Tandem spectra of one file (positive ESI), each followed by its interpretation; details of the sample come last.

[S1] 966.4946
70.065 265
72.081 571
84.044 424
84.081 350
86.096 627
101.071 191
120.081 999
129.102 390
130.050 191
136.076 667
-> No formula scored well. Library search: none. Retention time: 6.6 min.

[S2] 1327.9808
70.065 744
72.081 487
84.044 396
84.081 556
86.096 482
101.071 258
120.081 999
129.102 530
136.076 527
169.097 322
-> No formula scored well. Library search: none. Retention time: 6.6 min.

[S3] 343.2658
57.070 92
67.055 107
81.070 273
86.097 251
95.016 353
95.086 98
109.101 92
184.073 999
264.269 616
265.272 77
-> No formula scored well. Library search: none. Retention time: 6.8 min.

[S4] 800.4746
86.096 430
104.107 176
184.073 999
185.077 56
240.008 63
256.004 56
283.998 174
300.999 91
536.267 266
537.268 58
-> No formula scored well. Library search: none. Retention time: 8.3 min.

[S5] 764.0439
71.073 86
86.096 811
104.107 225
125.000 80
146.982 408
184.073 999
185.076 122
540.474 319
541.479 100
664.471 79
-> No formula scored well. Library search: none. Retention time: 8.3 min.

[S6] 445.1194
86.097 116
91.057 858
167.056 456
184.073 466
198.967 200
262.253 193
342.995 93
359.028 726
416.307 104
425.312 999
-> No formula scored well. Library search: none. Retention time: 8.4 min.

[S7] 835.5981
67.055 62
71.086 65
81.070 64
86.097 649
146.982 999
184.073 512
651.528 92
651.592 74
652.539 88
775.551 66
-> No formula scored well. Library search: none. Retention time: 8.7 min.

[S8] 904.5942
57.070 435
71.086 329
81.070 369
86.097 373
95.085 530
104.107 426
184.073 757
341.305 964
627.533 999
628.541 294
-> Tentative composition C47H87NO13P+. Retention time: 8.7 min.
Peaks: 57.070 C4H9+; 71.086 C5H11+; 81.070 C6H9+; 86.097 C5H12N+; 95.085 C7H11+; 104.107 C5H14NO+; 184.073 C5H15NO4P+; 341.305 C21H41O3+; 627.533 C41H71O4+; 628.541 C37H75NO4P+

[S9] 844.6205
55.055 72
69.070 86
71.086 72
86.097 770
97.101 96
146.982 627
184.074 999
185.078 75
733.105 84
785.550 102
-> Tentative composition C48H88NNaO7P+. Class: Glycerophospholipids. This ion alone may not settle the call. Retention time: 8.8 min.
Peaks: 55.055 C4H7+; 69.070 C5H9+; 71.086 C5H11+; 86.097 C5H12N+; 97.101 C7H13+; 146.982 C2H5NaO4P+

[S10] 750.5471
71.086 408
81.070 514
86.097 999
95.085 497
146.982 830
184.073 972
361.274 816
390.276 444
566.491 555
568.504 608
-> No formula scored well. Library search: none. Retention time: 8.8 min.

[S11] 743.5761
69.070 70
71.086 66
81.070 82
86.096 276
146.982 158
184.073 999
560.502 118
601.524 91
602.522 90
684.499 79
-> No formula scored well. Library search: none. Retention time: 8.9 min.

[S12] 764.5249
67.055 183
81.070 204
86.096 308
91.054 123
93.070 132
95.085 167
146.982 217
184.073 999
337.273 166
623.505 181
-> Tentative composition C43H75NO8P+. Retention time: 8.9 min.
Peaks: 67.055 C5H7+; 81.070 C6H9+; 86.096 C5H12N+; 91.054 C7H7+; 93.070 C7H9+; 95.085 C7H11+; 184.073 C5H15NO4P+; 337.273 C21H37O3+; 623.505 C41H67O4+

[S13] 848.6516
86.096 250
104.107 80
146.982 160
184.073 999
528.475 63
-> Ion C50H91NO7P+, likely [M+H]+ of C50H90NO7P; structure open. Retention time: 9.0 min.
Peaks: 86.096 C5H12N+; 104.107 C5H14NO+; 184.073 C5H15NO4P+

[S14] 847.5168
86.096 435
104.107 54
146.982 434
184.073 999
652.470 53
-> No formula scored well. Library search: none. Retention time: 9.1 min.

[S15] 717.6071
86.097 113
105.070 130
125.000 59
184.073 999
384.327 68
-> No formula scored well. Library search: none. Retention time: 9.1 min.

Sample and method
Acquired on: Q Exactive
Sample metadata: run type: blank; method: Kinetex 1.3 um C18
Dataset: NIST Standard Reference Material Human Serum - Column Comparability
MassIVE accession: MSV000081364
